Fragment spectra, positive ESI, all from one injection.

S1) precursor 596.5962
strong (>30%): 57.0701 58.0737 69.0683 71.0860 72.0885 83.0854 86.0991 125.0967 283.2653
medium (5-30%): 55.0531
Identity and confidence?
Best ion formula, uncertain: C38H78NO3+. It comes off at 18.5 min.

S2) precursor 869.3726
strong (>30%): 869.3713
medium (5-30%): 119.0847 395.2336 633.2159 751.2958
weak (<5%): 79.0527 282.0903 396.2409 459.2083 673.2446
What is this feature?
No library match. Formula: undetermined. Low-mass fragments fit 119.0847 C9H11+. It comes off at 18.5 min.

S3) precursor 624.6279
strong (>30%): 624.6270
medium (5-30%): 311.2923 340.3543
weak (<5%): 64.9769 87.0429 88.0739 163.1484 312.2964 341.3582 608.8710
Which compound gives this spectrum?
Composition C40H82NO3+; not identified further. This scan alone may not settle the call. It comes off at 18.5 min.

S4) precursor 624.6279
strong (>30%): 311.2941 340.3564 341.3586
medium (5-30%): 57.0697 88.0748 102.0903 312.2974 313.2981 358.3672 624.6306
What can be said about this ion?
[M+H]+ of C40H81NO3; probably 2-[2-hydroxyethyl(octadecyl)amino]ethyl octadecanoate, CCCCCCCCCCCCCCCCCCN(CCO)CCOC(=O)CCCCCCCCCCCCCCCCC or a near isomer. Likely class: Fatty Acyls. It comes off at 18.5 min.
Structure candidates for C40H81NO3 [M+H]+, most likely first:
  2-[2-hydroxyethyl(octadecyl)amino]ethyl octadecanoate, CCCCCCCCCCCCCCCCCCN(CCO)CCOC(=O)CCCCCCCCCCCCCCCCC 70%
  other 30%

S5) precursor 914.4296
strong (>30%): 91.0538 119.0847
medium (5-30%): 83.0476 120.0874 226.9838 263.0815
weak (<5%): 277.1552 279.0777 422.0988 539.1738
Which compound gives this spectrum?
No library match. Formula: undetermined. Low-mass fragments fit 119.0847 C9H11+, 91.0538 C7H7+. Often a marker: 91.0538 (benzyl or tropylium); isomers are possible. It comes off at 18.5 min.

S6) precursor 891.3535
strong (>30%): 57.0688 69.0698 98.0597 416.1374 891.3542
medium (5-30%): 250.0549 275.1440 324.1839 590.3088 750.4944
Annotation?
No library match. Formula: undetermined. Low-mass fragments fit 69.0698 C5H9+, 57.0688 C4H9+. It comes off at 18.5 min.

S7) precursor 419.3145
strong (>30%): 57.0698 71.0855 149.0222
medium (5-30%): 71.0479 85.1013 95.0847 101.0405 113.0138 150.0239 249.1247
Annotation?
C26H43O4+; most likely C26H42O4 as [M+H]+. No structure assigned. Likely class: Benzene and substituted derivatives. This scan alone may not settle the call. It comes off at 18.5 min.
Structure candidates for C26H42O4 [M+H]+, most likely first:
  Diisononyl phthalate, CC(C)CCCCCCOC(=O)c1ccccc1C(=O)OCCCCCCC(C)C 21%
  Octyl decyl phthalate, CCCCCCCCCCOC(=O)c1ccccc1C(=O)OCCCCCCCC 4%
  Bis(3,5,5-trimethylhexyl) phthalate, CC(CCOC(=O)c1ccccc1C(=O)OCCC(C)CC(C)(C)C)CC(C)(C)C 3%
  other 72%

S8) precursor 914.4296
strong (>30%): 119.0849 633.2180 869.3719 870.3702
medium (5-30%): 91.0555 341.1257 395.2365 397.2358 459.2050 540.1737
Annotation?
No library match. Formula: undetermined. Mass differences fit C2H7N to 869.3719. Low-mass fragments fit 119.0849 C9H11+. It comes off at 18.5 min.

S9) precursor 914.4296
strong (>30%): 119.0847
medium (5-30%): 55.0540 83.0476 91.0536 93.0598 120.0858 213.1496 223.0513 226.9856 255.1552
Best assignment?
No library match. Formula: undetermined. Low-mass fragments fit 119.0847 C9H11+, 91.0536 C7H7+, 55.0540 C4H7+. It comes off at 18.5 min.

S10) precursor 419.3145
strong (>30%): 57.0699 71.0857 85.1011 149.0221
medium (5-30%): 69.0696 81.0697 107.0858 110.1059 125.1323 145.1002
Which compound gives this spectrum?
C26H43O4+; most likely C26H42O4 as [M+H]+. No structure assigned. Likely class: Benzene and substituted derivatives. It comes off at 18.5 min.
Structure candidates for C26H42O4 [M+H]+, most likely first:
  Diisononyl phthalate, CC(C)CCCCCCOC(=O)c1ccccc1C(=O)OCCCCCCC(C)C 24%
  Octyl decyl phthalate, CCCCCCCCCCOC(=O)c1ccccc1C(=O)OCCCCCCCC 4%
  Bis(3,5,5-trimethylhexyl) phthalate, CC(CCOC(=O)c1ccccc1C(=O)OCCC(C)CC(C)(C)C)CC(C)(C)C 4%
  other 68%

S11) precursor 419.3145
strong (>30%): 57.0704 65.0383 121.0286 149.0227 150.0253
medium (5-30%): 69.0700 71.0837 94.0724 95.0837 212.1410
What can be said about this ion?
C26H43O4+; most likely C26H42O4 as [M+H]+. No structure assigned. Likely class: Benzene and substituted derivatives. It comes off at 18.5 min.
Structure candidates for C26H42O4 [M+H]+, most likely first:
  Diisononyl phthalate, CC(C)CCCCCCOC(=O)c1ccccc1C(=O)OCCCCCCC(C)C 9%
  Octyl decyl phthalate, CCCCCCCCCCOC(=O)c1ccccc1C(=O)OCCCCCCCC 5%
  CC(C)CCCCCCCCOC(=O)c1ccccc1C(=O)OCCCCC(C)C 5%
  other 81%

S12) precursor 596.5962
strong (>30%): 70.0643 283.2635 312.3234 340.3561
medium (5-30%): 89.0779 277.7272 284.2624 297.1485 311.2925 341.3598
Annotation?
Best ion formula, uncertain: C38H78NO3+. This scan alone may not settle the call. It comes off at 18.6 min.

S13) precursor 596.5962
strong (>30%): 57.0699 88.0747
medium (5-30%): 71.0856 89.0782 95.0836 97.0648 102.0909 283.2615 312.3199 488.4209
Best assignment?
Best ion formula, uncertain: C38H78NO3+. It comes off at 18.6 min.
Structure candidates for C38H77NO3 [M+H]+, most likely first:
  2-[2-hydroxyethyl(octadecyl)amino]ethyl hexadecanoate, CCCCCCCCCCCCCCCCCCN(CCO)CCOC(=O)CCCCCCCCCCCCCCC 11%
  2-[hexadecyl(2-hydroxyethyl)amino]ethyl octadecanoate, CCCCCCCCCCCCCCCCCC(=O)OCCN(CCO)CCCCCCCCCCCCCCCC 6%
  other 83%

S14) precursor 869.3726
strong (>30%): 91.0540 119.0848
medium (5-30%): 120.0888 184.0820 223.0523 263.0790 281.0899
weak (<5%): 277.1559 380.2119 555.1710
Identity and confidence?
Best ion formula, uncertain: C53H59O7P2+. It comes off at 18.6 min.

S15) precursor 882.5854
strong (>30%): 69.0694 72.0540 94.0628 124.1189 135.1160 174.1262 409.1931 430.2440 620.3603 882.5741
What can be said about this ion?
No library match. Formula: undetermined. Low-mass fragments fit 135.1160 C10H15+, 69.0694 C5H9+. It comes off at 18.6 min.

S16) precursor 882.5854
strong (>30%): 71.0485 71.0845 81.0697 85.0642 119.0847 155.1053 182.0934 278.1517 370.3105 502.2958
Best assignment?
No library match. Formula: undetermined. Low-mass fragments fit 119.0847 C9H11+, 81.0697 C6H9+, 71.0845 C5H11+. It comes off at 18.6 min.

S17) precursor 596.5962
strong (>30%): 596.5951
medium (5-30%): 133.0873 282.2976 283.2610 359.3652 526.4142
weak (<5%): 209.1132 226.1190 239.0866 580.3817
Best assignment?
Best ion formula, uncertain: C38H78NO3+. This scan alone may not settle the call. It comes off at 18.6 min.

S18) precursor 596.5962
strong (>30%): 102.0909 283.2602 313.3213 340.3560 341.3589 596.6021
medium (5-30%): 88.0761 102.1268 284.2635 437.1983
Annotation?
Best ion formula, uncertain: C38H78NO3+. It comes off at 18.6 min.

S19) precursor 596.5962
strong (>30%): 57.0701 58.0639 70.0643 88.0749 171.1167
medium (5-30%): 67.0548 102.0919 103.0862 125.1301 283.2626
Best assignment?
Best ion formula, uncertain: C38H78NO3+. It comes off at 18.6 min.
Structure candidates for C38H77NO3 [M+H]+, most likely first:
  2-[2-hydroxyethyl(octadecyl)amino]ethyl hexadecanoate, CCCCCCCCCCCCCCCCCCN(CCO)CCOC(=O)CCCCCCCCCCCCCCC 5%
  2-[hexadecyl(2-hydroxyethyl)amino]ethyl octadecanoate, CCCCCCCCCCCCCCCCCC(=O)OCCN(CCO)CCCCCCCCCCCCCCCC 3%
  2-[dodecyl(2-hydroxyethyl)amino]ethyl docosanoate, CCCCCCCCCCCCCCCCCCCCCC(=O)OCCN(CCO)CCCCCCCCCCCC 3%
  other 89%

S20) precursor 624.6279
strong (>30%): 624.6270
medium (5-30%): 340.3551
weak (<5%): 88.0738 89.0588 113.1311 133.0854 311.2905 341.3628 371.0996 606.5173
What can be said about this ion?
[M+H]+ of C40H81NO3; a weak lead is 2-[2-hydroxyethyl(octadecyl)amino]ethyl octadecanoate, CCCCCCCCCCCCCCCCCCN(CCO)CCOC(=O)CCCCCCCCCCCCCCCCC or something close to it. Likely class: Fatty Acyls. It comes off at 18.6 min.
Structure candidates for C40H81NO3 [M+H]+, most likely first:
  2-[2-hydroxyethyl(octadecyl)amino]ethyl octadecanoate, CCCCCCCCCCCCCCCCCCN(CCO)CCOC(=O)CCCCCCCCCCCCCCCCC 66%
  other 34%

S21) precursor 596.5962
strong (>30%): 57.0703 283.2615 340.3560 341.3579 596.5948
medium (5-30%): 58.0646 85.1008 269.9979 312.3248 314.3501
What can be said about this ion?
Best ion formula, uncertain: C38H78NO3+. It comes off at 18.6 min.

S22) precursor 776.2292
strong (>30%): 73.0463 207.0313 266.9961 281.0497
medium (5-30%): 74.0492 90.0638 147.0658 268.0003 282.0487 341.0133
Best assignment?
Likely siloxane background ion. It comes off at 18.6 min.

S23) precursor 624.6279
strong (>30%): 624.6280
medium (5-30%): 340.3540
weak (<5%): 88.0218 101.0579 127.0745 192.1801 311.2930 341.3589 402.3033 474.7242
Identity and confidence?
Composition C40H82NO3+; not identified further. This scan alone may not settle the call. It comes off at 18.6 min.

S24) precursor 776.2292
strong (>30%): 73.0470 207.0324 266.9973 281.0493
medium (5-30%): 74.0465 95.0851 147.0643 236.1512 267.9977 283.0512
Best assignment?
Likely siloxane background ion. It comes off at 18.6 min.

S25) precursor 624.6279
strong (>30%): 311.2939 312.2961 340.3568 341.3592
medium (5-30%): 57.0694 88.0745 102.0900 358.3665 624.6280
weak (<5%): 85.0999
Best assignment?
[M+H]+ of C40H81NO3; probably 2-[2-hydroxyethyl(octadecyl)amino]ethyl octadecanoate, CCCCCCCCCCCCCCCCCCN(CCO)CCOC(=O)CCCCCCCCCCCCCCCCC or a near isomer. Likely class: Fatty Acyls. It comes off at 18.7 min.
Structure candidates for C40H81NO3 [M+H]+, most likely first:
  2-[2-hydroxyethyl(octadecyl)amino]ethyl octadecanoate, CCCCCCCCCCCCCCCCCCN(CCO)CCOC(=O)CCCCCCCCCCCCCCCCC 70%
  other 30%

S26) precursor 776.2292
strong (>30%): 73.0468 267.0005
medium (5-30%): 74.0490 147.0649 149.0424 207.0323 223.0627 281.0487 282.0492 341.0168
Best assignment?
Likely siloxane background ion. It comes off at 18.7 min.

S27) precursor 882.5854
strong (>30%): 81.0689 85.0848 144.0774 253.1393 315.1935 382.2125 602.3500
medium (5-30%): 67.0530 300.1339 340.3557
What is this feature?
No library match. Formula: undetermined. It comes off at 18.7 min.

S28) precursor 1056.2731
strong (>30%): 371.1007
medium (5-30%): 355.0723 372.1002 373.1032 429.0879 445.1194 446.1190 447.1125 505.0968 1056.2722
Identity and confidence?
Likely siloxane background ion. This scan alone may not settle the call. It comes off at 18.7 min.

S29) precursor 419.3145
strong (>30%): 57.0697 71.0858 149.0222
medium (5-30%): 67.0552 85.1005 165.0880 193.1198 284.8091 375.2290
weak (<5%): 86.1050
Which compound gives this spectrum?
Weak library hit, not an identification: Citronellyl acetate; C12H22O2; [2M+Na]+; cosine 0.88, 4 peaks. Candidate ion formulas, none certain: C26H43O4+ (score 0.78, explains 51%). The first would be C26H42O4 as [M+H]+. Low-mass fragments fit 85.1005 C6H13+, 71.0858 C5H11+, 57.0697 C4H9+. It comes off at 18.7 min.

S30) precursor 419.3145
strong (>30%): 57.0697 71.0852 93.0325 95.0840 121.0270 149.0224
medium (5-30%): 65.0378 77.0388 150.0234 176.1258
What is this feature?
[M+H]+ of C26H42O4; a weak lead is Diisononyl phthalate, CC(C)CCCCCCOC(=O)c1ccccc1C(=O)OCCCCCCC(C)C or something close to it. It comes off at 18.7 min.
Structure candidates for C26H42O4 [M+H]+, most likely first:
  Diisononyl phthalate, CC(C)CCCCCCOC(=O)c1ccccc1C(=O)OCCCCCCC(C)C 57%
  CC(C)CCCCCCCOC(=O)c1ccccc1C(=O)OCCCCCC(C)C 6%
  Dinonyl phthalate, CCCCCCCCCOC(=O)c1ccccc1C(=O)OCCCCCCCCC 5%
  Bis(3,5,5-trimethylhexyl) phthalate, CC(CCOC(=O)c1ccccc1C(=O)OCCC(C)CC(C)(C)C)CC(C)(C)C 5%
  CC(C)CCCCCCCCOC(=O)c1ccccc1C(=O)OCCCCC(C)C 4%
  other 23%

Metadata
Organisms in the study include: Tolypocladium inflatum, Tolypocladium geodes, Tolypocladium cylindrosporum, Tolypocladium tundrense
Instrument: 6545 Q-TOF LC/MS
Preparation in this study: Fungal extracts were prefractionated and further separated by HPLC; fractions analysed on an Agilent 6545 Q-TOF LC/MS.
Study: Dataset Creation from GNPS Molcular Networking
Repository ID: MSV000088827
